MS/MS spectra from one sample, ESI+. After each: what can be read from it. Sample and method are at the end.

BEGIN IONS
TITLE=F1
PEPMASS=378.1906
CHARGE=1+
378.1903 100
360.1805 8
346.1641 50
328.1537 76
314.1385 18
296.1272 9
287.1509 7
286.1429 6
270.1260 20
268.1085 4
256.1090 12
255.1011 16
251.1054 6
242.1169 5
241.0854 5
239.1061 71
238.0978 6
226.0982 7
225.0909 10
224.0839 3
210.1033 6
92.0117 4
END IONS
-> Reads as metal adduct ion. Estimated probability 0.75. RT 1.6 min.

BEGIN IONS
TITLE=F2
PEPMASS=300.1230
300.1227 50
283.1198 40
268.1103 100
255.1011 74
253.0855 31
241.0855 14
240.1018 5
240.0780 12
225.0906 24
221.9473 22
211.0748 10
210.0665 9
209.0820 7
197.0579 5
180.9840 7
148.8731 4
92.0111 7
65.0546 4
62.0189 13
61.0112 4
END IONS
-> Losses from the precursor: CH3NO to 255.1011, C2H5NO2 to 225.0906. Peaks explained: 255.1011 C16H15O3+, 253.0855 C16H13O3+. Likely formula C17H17NO4 ([M+H]+, ion C17H18NO4+). Estimated probability 0.73. RT 2.8 min.

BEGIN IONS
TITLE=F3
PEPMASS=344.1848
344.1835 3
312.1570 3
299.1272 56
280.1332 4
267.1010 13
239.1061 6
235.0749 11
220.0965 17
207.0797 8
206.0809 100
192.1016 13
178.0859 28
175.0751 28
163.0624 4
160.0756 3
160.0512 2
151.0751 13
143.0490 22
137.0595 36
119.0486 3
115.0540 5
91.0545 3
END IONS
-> Losses from the precursor: C2H7N to 299.1272. Fragment formulas: 299.1272 C18H19O4+, 206.0809 C11H12NO3+, 137.0595 C8H9O2+. Best ion formula, uncertain: C20H26NO4+. Estimated probability 0.83. RT 2.0 min.

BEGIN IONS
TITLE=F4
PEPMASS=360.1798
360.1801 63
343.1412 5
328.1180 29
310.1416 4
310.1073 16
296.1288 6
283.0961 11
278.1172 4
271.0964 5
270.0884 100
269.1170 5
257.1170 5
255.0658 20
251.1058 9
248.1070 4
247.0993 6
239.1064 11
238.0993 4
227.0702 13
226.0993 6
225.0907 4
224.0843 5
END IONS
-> Reads as metal adduct ion. Estimated probability 0.69. RT 3.0 min.

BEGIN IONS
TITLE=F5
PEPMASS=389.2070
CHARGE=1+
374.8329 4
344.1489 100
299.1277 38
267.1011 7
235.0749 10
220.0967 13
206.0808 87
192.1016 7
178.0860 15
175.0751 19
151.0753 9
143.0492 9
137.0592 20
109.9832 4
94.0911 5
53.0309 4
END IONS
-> Losses from the precursor: C2H7N to 344.1489. Formula candidates: C21H29N2O5+ 0.38. RT 2.0 min.

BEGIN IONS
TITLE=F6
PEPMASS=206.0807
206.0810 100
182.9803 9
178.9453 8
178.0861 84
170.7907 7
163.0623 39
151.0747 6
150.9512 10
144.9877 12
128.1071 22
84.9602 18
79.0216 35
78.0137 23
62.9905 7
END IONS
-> Losses from the precursor: CO to 178.0861. Best ion formula, uncertain: C11H12NO3+. Possibly formed in the source. RT 2.0 min.

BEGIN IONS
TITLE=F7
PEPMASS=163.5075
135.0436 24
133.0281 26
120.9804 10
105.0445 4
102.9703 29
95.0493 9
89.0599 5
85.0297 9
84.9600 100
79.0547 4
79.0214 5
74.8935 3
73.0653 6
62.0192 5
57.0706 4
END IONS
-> Not annotated. RT 1.6 min.

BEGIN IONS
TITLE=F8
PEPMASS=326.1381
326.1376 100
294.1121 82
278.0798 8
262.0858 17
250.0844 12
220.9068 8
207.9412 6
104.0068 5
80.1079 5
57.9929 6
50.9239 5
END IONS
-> Losses from the precursor: CH4O to 294.1121. Fragment formulas: 294.1121 C18H16NO3+, 262.0858 C17H12NO2+, 250.0844 C16H12NO2+. Likely formula C19H19NO4 ([M+H]+, ion C19H20NO4+). Estimated probability 0.74. RT 1.8 min.
Structure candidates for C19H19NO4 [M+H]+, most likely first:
  COC(=O)c1ccccc1C1=NCCc2cc(OC)c(OC)cc21, p=18%
  COc1cc2ccnc(C(OC)c3ccc(O)cc3)c2cc1OC (in silico), p=6%
  COC(=O)c1cc(OC)c(OC)cc1C1=NCCc2ccccc21, p=4%
  something else, p=72%

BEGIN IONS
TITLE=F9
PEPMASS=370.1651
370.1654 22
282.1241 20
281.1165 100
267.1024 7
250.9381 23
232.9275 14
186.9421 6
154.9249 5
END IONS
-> Assigned ions: 281.1165 C18H17O3+, 267.1024 C17H15O3+. Best ion formula, uncertain: C21H24NO5+. Estimated probability 0.59. RT 2.4 min.

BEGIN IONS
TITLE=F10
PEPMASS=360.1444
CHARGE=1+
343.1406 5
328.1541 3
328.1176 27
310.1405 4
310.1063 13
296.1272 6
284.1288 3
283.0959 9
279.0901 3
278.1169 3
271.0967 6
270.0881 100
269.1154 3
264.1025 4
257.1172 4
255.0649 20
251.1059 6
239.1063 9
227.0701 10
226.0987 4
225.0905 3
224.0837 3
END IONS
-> Reads as metal adduct ion. Estimated probability 0.69. RT 2.9 min.

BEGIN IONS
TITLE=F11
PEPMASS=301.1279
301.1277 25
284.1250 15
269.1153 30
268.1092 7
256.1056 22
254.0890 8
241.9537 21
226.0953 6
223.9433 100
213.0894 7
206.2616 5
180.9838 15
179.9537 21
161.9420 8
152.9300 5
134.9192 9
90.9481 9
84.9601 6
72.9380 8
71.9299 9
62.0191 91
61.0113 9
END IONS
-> Losses from the precursor: CH3NO to 256.1056. Best ion formula, uncertain: C17H18NO4+. The selected precursor is its M+1 isotope peak. RT 2.8 min.

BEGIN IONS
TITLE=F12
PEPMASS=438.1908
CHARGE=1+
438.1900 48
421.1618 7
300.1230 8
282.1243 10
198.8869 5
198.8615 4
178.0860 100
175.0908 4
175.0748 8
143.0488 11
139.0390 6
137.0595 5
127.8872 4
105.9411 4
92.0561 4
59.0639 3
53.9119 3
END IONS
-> Formula candidates: C25H28NO6+ 0.73; C20H28N3O8+ 0.15; C21H32N3O3S2+ 0.10. Under C25H28NO6+: assigned ions: 300.1230 C17H18NO4+, 178.0860 C10H12NO2+, 175.0748 C11H11O2+, 143.0488 C10H7O+. RT 1.9 min.

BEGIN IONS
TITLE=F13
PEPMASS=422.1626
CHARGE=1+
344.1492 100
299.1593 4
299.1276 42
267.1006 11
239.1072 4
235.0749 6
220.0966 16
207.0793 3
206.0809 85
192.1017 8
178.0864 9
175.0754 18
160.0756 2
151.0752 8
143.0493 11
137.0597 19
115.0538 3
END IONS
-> Formula candidates: C24H24NO6+ 0.17. RT 2.1 min.

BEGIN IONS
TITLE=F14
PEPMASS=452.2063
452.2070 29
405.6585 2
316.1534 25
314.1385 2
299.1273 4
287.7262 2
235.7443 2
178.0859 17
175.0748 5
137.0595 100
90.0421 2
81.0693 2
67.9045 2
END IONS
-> Formula candidates: C26H30NO6+ 0.41. RT 1.6 min.

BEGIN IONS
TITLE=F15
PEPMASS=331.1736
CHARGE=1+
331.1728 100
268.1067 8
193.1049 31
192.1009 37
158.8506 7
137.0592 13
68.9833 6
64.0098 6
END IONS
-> Composition C19H24NO4+; not identified further. The selected precursor is its M+1 isotope peak. RT 1.2 min.

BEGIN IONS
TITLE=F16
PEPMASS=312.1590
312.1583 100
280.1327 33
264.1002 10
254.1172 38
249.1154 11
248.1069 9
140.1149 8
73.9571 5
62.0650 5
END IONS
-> Losses from the precursor: CH4O to 280.1327. Peaks explained: 280.1327 C18H18NO2+, 264.1002 C17H14NO2+, 254.1172 C16H16NO2+, 248.1069 C17H14NO+. Best ion formula, uncertain: C19H22NO3+. Estimated probability 0.69. RT 1.6 min.
Structure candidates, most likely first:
  14-Methoxymetopon, COC12CCC(=O)C3(C)Oc4c(O)ccc5c4C31CCN(C)C2C5 as [M+H-H2O]+, p=30%
  COC1C=CC2=CCN3CCCc4cc5c(cc4C23C1)OCO5 as [M+H]+, p=12%
  COC1CC=C2C=CN3CCCc4c(ccc5c4OCO5)C23C1 as [M+H]+ (in silico), p=3%
  something else, p=55%

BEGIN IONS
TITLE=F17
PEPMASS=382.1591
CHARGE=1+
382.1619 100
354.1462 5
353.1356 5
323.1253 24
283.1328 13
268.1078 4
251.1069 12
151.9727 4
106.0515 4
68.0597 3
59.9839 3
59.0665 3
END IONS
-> Likely formula C20H25NO5 ([M+Na]+, ion C20H25NNaO5+). Another ion of the same compound would help confirm this. Estimated probability 0.81. RT 1.6 min.

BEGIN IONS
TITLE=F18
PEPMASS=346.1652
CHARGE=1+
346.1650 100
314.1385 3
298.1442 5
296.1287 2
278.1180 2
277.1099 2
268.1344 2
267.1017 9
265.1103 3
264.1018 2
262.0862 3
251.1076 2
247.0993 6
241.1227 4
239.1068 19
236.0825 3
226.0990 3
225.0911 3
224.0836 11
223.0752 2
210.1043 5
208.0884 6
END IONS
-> Losses from the precursor: CH4O to 314.1385. Fragment formulas: 298.1442 C18H20NO3+, 267.1017 C17H15O3+, 241.1227 C16H17O2+, 239.1068 C16H15O2+. Best ion formula, uncertain: C19H24NO5+. Estimated probability 0.56. RT 1.4 min.

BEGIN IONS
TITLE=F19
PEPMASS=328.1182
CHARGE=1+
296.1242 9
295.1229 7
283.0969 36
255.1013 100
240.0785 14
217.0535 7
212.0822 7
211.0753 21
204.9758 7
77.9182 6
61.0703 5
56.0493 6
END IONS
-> Losses from the precursor: CH3NO to 283.0969. Formula candidates: C18H18NO5+ 0.85. Top candidate: [M+H]+ of C18H17NO5. Under C18H18NO5+: fragments: 283.0969 C17H15O4+, 255.1013 C16H15O3+. RT 2.7 min.

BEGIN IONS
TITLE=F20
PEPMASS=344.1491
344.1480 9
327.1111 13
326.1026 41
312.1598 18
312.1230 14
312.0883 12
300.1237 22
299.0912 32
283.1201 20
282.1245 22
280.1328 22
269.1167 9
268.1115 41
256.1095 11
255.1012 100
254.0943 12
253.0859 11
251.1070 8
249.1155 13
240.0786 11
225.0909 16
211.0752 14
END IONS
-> Losses from the precursor: CH4O to 312.1230, C2H7N to 299.0912, CH2O2 + H2O to 280.1328, C3H9NO2 to 253.0859. Fragment formulas: 299.0912 C17H15O5+, 255.1012 C16H15O3+. Likely formula C19H21NO5 ([M+H]+, ion C19H22NO5+). Estimated probability 0.78. RT 2.3 min.

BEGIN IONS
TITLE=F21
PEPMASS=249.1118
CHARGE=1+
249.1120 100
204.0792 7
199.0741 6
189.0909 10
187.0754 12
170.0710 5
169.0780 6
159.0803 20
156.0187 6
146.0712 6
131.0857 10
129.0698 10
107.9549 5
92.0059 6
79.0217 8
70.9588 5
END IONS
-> Losses from the precursor: C2H4O2 to 189.0909. Peaks explained: 199.0741 C13H11O2+, 189.0909 C12H13O2+, 187.0754 C12H11O2+, 159.0803 C11H11O+, 131.0857 C10H11+, 129.0698 C10H9+. Best ion formula, uncertain: C14H17O4+. Estimated probability 0.81. RT 1.5 min.

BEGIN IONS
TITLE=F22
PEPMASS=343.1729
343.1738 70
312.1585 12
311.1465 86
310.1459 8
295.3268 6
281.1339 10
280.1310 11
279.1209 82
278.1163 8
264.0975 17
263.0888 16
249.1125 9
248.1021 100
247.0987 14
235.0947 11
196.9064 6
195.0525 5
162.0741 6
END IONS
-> Losses from the precursor: CH4O to 311.1465. Composition C20H24NO4+; not identified further. The selected precursor is its M+1 isotope peak. RT 1.6 min.

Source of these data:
Instrument: LTQ Orbitrap
Preparation in this study: Pure compounds analysed on an LTQ Orbitrap in positive ionisation mode.
This injection: method: LTQ Orbitrap, positive mode; material: pure plant-derived natural compound; run type: standard
Dataset: MSMS-Chooser-[PF021361-STds]
Keywords: Natural Products, Plant isolated compounds, Pure compounds
Repository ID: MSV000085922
